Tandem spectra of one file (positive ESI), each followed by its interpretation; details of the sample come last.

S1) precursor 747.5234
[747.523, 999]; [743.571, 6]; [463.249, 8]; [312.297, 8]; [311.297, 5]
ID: Tentatively CCCCCCCCCCCCCCCCCC(=O)OCCOCCOCCOCCOCCOCCOCCOCCOCCOCCO or a related isomer (C38H76O12, [M+Na]+). It comes off at 473 s.

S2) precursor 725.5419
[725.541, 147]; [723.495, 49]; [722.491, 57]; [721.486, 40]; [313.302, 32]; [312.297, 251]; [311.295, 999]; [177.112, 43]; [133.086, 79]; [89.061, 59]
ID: Best ion formula, uncertain: C38H77O12+. Another ion of the same compound would help confirm this. It comes off at 474 s.
Peaks: 89.061 C4H9O2+; 133.086 C6H13O3+; 177.112 C8H17O4+; 311.295 C20H39O2+; 725.541 C38H77O12+ (precursor)

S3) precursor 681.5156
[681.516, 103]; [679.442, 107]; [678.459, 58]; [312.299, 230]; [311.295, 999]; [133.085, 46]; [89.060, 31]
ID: Ion C36H73O11+, likely [M+H]+ of C36H72O11; structure open. This scan alone may not settle the call. It comes off at 475 s.
Ranked candidates for C36H72O11 [M+H]+: 0.28 CCCCCCCCCCCCCCCCCC(=O)OCCOCCOCCOCCOCCOCCOCCOCCOCCO; 0.72 none of these
Peaks: 133.085 C6H13O3+; 311.295 C20H39O2+

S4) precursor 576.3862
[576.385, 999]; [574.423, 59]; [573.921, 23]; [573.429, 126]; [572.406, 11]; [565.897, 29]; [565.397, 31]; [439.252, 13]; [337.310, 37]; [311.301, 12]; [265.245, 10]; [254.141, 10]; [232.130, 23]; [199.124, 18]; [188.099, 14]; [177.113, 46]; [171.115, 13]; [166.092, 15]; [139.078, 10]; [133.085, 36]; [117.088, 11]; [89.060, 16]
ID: Fragments with one fitting formula: 89.060 C4H9O2+. No confident formula. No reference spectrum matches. It comes off at 482 s.

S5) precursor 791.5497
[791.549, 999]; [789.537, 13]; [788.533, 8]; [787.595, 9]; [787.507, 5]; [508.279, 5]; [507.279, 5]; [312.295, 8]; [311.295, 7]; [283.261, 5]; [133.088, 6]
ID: Best ion formula, uncertain: C40H80NaO13+. Another ion of the same compound would help confirm this. It comes off at 470 s.

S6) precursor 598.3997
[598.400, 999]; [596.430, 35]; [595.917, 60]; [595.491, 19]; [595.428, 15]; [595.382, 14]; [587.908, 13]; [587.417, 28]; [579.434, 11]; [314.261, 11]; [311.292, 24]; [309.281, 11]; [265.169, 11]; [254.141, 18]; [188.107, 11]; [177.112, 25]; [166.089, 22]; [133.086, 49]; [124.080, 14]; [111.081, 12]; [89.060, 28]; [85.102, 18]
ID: Fragments with one fitting formula: 133.086 C6H13O3+, 111.081 C7H11O+, 89.060 C4H9O2+, 85.102 C6H13+. No confident formula. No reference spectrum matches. It comes off at 481 s.

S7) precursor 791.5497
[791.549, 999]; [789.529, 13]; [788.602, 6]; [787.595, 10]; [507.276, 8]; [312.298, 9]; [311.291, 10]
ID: Best ion formula, uncertain: C40H80NaO13+. Another ion of the same compound would help confirm this. It comes off at 471 s.

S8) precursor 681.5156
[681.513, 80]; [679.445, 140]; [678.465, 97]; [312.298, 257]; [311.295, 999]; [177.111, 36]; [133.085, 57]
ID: Ion C36H73O11+, likely [M+H]+ of C36H72O11; structure open. This scan alone may not settle the call. It comes off at 474 s.
Ranked candidates for C36H72O11 [M+H]+: 0.28 CCCCCCCCCCCCCCCCCC(=O)OCCOCCOCCOCCOCCOCCOCCOCCOCCO; 0.72 none of these
Peaks: 133.085 C6H13O3+; 311.295 C20H39O2+; 681.513 C36H73O11+ (precursor)
